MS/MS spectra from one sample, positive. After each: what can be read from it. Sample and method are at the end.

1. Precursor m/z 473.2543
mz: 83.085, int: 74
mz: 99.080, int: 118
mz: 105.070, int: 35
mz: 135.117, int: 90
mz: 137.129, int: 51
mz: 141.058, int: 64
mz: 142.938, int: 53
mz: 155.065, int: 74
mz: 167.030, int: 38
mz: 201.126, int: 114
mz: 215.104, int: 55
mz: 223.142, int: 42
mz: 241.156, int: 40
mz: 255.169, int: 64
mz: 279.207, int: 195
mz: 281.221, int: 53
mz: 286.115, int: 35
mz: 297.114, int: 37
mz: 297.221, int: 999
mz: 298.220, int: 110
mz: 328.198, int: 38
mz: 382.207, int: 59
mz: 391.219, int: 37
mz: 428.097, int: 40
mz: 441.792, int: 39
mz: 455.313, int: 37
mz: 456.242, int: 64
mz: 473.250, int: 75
Ion formula probably C27H37O7+. Estimated probability 0.57.
Peak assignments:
83.085 C6H11+
99.080 C6H11O+
135.117 C10H15+
201.126 C14H17O+
297.221 C21H29O+
473.250 C27H37O7+ (precursor)

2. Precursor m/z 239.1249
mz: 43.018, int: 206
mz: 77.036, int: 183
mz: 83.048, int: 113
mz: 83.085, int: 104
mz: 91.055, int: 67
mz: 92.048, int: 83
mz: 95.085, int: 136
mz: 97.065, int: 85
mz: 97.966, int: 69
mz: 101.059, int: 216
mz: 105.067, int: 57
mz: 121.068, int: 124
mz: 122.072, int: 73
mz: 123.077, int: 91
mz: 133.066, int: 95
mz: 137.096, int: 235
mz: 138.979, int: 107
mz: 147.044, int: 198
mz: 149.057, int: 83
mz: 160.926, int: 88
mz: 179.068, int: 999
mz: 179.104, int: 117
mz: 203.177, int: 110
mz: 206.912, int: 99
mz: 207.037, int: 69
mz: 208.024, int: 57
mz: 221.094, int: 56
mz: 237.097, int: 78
Ion formula probably C11H20NaO4+. Estimated probability 0.54.
Possible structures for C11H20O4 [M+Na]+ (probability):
1-acetyloxyheptyl acetate, CCCCCCC(OC(C)=O)OC(C)=O 10%
3-octoxy-3-oxopropanoic acid, CCCCCCCCOC(=O)CC(=O)O 4%
not listed 86%
Peak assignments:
43.018 C2H3O+
83.048 C5H7O+
83.085 C6H11+
91.055 C7H7+
95.085 C7H11+
97.065 C6H9O+
101.059 C5H9O2+
123.077 C6H12NaO+
133.066 C9H9O+
137.096 C9H13O+
149.057 C7H10NaO2+ loss of C4H10O2
179.068 C8H12NaO3+ loss of C3H8O
179.104 C9H16NaO2+ loss of C2H4O2

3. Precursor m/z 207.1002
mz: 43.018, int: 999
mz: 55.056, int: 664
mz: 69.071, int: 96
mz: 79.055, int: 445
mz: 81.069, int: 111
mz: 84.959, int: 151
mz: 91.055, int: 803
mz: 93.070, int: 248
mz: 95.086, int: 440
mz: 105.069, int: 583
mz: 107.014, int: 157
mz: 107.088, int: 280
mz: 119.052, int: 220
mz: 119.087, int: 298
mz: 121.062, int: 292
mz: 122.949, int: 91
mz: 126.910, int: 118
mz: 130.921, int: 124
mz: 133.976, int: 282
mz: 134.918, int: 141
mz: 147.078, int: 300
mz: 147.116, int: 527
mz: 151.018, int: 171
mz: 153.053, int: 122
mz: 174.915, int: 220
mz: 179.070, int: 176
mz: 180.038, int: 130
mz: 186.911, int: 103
Ion formula probably C12H15O3+. Estimated probability 0.77.
Peak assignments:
43.018 C2H3O+
69.071 C5H9+
79.055 C6H7+
81.069 C6H9+
91.055 C7H7+
93.070 C7H9+
95.086 C7H11+
105.069 C8H9+
179.070 C10H11O3+ loss of C2H4

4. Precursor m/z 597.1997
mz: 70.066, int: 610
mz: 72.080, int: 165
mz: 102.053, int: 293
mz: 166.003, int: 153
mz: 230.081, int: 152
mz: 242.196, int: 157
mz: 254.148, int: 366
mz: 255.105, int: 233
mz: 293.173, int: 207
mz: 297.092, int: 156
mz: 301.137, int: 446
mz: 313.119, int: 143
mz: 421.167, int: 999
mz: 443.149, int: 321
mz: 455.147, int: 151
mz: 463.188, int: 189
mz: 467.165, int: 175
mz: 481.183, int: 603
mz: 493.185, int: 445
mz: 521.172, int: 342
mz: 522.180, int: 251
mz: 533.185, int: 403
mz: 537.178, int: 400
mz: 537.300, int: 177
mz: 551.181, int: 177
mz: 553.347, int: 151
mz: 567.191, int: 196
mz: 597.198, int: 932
Mass differences fit CH2O to 567.191, C2H4O2 to 537.178, CH2O2 + H2O to 533.185, C6H8O6 to 421.167. Small ions: 72.080 C4H10N+, 70.066 C4H8N+. Often a marker: 70.066 (proline immonium); isomers are possible.

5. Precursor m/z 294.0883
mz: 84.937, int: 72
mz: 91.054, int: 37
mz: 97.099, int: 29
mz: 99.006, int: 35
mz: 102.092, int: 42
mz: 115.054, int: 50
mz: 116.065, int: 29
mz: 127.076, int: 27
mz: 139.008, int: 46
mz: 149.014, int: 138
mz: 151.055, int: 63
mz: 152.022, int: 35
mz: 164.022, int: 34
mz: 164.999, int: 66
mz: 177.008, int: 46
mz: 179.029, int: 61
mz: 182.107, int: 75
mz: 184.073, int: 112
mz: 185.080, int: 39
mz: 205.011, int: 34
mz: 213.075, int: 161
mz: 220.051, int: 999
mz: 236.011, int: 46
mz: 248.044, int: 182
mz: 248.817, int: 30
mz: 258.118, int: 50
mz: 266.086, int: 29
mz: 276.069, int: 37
Likely formula C15H16ClNO3 ([M+H]+, ion C15H17ClNO3+). Estimated probability 0.79.
Peak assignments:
102.092 C5H12NO+
115.054 C9H7+
149.014 C9H6Cl+
220.051 C12H11ClNO+ loss of C3H6O2
236.011 C11H7ClNO3+ loss of C4H10

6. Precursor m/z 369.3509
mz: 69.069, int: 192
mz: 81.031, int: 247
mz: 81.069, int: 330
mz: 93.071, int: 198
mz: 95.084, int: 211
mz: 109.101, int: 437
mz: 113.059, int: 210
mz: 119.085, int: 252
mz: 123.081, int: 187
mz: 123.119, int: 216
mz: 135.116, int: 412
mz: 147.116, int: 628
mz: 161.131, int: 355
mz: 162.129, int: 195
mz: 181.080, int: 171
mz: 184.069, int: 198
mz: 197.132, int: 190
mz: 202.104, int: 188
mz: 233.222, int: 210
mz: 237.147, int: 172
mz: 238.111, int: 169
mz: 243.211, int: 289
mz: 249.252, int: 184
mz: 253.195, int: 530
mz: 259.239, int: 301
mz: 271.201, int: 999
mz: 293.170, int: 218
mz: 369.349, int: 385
Small ions: 147.116 C11H15+, 123.081 C8H11O+, 119.085 C9H11+, 109.101 C8H13+, 69.069 C5H9+.

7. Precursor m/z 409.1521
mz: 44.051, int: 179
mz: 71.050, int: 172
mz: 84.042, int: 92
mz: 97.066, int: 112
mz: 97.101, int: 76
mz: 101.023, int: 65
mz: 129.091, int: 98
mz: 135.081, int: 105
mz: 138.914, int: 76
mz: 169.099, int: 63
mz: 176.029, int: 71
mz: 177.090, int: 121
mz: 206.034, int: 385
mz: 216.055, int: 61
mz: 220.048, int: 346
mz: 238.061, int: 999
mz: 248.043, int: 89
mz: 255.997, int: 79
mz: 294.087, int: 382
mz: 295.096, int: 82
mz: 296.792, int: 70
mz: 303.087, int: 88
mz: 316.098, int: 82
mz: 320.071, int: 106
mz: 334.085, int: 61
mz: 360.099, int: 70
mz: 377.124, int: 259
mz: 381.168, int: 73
[M+H]+ of C20H25ClN2O5, probably amlodipine, CCOC(=O)C1=C(COCCN)NC(C)=C(C(=O)OC)C1c1ccccc1Cl. Estimated probability 0.78.
Possible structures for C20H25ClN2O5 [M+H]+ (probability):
amlodipine, CCOC(=O)C1=C(COCCN)NC(C)=C(C(=O)OC)C1c1ccccc1Cl 78%
CCOC(=O)C1C(c2ccccc2Cl)C(C(=O)OC)C(C)=NC12COCCN2 6%
not listed 16%
Peak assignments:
44.051 C2H6N+
71.050 C4H7O+
97.066 C6H9O+
97.101 C7H13+
101.023 C4H5O3+
129.091 C7H13O2+
135.081 C9H11O+
177.090 C11H13O2+
216.055 C13H11ClN+
238.061 C12H13ClNO2+
294.087 C15H17ClNO3+
360.099 C19H19ClNO4+ loss of CH7NO
377.124 C19H22ClN2O4+ loss of CH4O

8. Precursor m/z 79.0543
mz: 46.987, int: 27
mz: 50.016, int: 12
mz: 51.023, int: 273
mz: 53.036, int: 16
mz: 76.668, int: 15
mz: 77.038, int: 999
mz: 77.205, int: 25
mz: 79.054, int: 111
Composition C6H7+; not identified further.

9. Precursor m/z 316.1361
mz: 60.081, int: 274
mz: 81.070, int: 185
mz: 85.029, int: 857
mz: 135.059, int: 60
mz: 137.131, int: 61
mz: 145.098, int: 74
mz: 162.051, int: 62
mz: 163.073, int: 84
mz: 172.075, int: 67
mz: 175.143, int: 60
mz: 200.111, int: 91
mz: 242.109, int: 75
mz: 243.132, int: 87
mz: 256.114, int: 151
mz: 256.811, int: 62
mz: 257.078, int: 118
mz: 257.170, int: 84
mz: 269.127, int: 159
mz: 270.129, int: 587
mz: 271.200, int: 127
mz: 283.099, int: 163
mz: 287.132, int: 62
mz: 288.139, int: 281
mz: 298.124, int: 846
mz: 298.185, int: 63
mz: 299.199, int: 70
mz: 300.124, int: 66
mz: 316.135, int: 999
Candidate ion formulas, none certain: C12H23NNaO7+ (score 0.70, explains 62%); C18H22NO2S+ (score 0.26, explains 59%). If right, neutral C12H23NO7, [M+Na]+. Assuming C12H23NNaO7+: assigned ions: 298.124 C12H21NNaO6+, 288.139 C11H23NNaO6+, 270.129 C11H21NNaO5+, 256.114 C10H19NNaO5+, 172.075 C11H10NO+, 163.073 C8H12NaO2+, 85.029 C4H5O2+, 81.070 C6H9+, 60.081 C3H10N+. Mass differences fit H2O to 298.124, CH2O2 to 270.129, C2H4O2 to 256.114.

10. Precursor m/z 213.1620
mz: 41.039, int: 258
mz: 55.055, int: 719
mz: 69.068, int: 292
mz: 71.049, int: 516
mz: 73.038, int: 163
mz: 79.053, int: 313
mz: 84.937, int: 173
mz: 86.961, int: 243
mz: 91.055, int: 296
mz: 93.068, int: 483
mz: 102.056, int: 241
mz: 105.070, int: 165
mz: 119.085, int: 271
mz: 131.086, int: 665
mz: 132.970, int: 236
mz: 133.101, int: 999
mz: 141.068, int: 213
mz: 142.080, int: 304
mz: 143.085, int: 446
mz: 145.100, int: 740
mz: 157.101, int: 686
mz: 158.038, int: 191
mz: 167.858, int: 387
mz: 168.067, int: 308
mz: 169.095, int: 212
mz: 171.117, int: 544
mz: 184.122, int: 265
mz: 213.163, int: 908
Mass differences fit C5H8 to 145.100. Small ions: 171.117 C13H15+, 157.101 C12H13+, 143.085 C11H11+, 133.101 C10H13+, 105.070 C8H9+, 102.056 C4H8NO2+, 91.055 C7H7+, 55.055 C4H7+, 41.039 C3H5+. Often a marker: 91.055 (benzyl or tropylium); isomers are possible.

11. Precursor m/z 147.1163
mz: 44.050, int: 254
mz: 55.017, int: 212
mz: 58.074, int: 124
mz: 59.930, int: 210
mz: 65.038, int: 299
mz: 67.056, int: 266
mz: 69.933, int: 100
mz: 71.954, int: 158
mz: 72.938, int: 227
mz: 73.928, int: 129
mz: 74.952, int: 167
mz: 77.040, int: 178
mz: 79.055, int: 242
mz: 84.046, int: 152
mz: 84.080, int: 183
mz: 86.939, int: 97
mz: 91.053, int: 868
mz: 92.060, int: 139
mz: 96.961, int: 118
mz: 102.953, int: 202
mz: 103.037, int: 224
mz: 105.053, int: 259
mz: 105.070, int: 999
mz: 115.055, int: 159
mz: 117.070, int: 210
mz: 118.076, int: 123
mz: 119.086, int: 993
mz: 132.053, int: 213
Mass differences fit C2H4 to 119.086, C3H6 to 105.070, C4H8 to 91.053, C5H8 to 79.055. Small ions: 119.086 C9H11+, 117.070 C9H9+, 105.070 C8H9+, 79.055 C6H7+, 77.040 C6H5+, 65.038 C5H5+.

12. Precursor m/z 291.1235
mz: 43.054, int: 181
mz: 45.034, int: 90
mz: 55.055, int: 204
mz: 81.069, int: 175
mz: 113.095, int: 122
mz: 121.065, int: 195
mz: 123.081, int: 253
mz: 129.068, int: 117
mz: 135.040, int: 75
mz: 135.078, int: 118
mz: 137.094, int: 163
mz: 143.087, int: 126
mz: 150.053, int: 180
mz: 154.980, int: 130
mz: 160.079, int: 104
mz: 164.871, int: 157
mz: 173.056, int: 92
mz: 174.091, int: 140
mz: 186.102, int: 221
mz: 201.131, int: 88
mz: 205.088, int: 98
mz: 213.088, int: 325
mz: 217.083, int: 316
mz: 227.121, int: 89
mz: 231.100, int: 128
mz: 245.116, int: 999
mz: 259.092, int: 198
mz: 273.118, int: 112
Ion formula probably C16H19O5+. Estimated probability 0.87.
Peak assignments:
43.054 C3H7+
45.034 C2H5O+
55.055 C4H7+
81.069 C6H9+
113.095 C7H13O+
121.065 C8H9O+
123.081 C8H11O+
129.068 C10H9+
231.100 C14H15O3+ loss of C2H4O2
245.116 C15H17O3+ loss of CH2O2

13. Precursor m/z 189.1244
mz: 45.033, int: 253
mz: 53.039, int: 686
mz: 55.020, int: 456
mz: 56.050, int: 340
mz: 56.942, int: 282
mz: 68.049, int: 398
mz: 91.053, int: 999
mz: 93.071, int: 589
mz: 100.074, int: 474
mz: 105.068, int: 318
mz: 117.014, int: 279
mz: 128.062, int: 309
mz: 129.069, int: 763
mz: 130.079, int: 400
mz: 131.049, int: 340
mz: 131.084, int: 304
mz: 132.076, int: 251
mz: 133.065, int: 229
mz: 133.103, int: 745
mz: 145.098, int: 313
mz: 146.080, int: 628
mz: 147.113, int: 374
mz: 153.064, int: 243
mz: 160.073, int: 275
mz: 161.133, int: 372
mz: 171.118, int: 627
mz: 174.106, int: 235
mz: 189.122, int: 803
Mass differences fit C2H2O to 147.113. Small ions: 93.071 C7H9+, 68.049 C4H6N+, 56.050 C3H6N+, 53.039 C4H5+, 45.033 C2H5O+.

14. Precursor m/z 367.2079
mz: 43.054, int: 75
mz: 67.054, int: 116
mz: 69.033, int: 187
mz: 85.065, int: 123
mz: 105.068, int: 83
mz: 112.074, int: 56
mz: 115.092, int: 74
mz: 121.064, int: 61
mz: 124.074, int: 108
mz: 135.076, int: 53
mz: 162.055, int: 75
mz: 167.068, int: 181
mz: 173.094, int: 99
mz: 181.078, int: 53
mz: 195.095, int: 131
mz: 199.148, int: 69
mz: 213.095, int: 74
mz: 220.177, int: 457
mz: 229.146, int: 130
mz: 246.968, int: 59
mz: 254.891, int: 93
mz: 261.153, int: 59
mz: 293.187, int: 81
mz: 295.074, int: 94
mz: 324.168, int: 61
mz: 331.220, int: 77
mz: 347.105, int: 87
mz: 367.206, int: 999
Small ions: 67.054 C5H7+, 43.054 C3H7+.

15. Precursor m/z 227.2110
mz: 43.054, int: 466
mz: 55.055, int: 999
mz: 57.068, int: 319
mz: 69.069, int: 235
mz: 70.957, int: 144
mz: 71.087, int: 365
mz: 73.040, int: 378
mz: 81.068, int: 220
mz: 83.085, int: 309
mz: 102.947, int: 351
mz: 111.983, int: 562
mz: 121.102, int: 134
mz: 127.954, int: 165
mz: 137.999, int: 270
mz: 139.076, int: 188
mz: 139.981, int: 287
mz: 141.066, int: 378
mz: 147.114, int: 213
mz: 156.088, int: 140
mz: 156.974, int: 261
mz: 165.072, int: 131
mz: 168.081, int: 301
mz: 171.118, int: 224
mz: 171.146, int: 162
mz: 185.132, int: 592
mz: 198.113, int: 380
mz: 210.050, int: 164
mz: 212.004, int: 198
Small ions: 83.085 C6H11+, 73.040 C2H5N2O+, 69.069 C5H9+, 55.055 C4H7+, 43.054 C3H7+.

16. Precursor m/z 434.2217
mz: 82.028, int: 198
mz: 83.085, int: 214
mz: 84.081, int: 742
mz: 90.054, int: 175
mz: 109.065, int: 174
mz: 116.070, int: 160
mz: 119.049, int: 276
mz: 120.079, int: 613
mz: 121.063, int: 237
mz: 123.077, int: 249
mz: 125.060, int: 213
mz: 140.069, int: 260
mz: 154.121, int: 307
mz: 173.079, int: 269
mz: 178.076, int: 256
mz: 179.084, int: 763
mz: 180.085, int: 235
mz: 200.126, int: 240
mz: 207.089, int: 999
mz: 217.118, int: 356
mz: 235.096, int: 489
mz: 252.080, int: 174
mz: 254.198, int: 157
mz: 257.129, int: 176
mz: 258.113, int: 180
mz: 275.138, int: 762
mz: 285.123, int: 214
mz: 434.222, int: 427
Small ions: 125.060 C7H9O2+, 116.070 C5H10NO2+, 90.054 C3H8NO2+, 84.081 C5H10N+, 83.085 C6H11+. Often a marker: 84.081 (lysine or pipecolate immonium); isomers are possible.

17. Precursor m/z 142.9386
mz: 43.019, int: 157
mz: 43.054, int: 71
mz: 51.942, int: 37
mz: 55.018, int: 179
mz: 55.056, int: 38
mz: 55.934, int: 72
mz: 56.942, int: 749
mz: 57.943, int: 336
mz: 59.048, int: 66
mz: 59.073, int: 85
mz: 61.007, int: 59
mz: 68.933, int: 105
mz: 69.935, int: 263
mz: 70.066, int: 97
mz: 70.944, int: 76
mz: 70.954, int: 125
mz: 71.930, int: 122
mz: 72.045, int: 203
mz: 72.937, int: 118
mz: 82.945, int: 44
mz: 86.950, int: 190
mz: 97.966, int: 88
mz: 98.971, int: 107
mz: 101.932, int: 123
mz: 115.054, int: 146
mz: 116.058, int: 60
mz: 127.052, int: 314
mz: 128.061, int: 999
No confident match or formula.

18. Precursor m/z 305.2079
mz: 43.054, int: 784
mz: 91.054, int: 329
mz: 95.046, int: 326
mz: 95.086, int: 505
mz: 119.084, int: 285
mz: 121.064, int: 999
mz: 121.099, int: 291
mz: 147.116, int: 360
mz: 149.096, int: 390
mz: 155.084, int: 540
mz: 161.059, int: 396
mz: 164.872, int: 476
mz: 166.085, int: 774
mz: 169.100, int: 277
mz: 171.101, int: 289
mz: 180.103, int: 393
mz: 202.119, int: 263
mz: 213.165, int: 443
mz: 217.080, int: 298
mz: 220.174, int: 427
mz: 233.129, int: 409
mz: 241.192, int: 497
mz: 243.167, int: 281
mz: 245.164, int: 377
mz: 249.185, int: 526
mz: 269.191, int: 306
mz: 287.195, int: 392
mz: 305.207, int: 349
Ion formula probably C19H29O3+. The call may need more than this one scan. Some main peaks are unassigned, so the spectrum may be mixed.

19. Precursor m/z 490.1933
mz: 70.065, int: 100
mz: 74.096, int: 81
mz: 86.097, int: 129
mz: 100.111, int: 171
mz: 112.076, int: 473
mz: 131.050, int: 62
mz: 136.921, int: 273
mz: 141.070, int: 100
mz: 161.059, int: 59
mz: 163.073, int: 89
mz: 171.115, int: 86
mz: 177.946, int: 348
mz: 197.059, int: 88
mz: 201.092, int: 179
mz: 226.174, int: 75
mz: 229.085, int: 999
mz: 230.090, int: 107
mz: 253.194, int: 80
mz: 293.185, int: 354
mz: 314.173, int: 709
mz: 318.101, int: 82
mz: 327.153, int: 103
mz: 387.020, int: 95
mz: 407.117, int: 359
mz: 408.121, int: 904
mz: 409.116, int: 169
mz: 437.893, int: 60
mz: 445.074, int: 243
Small ions: 141.070 C11H9+, 100.111 C6H14N+, 86.097 C5H12N+, 74.096 C4H12N+, 70.065 C4H8N+.

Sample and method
Species: Homo sapiens
MS platform: 6545 Q-TOF LC/MS
Data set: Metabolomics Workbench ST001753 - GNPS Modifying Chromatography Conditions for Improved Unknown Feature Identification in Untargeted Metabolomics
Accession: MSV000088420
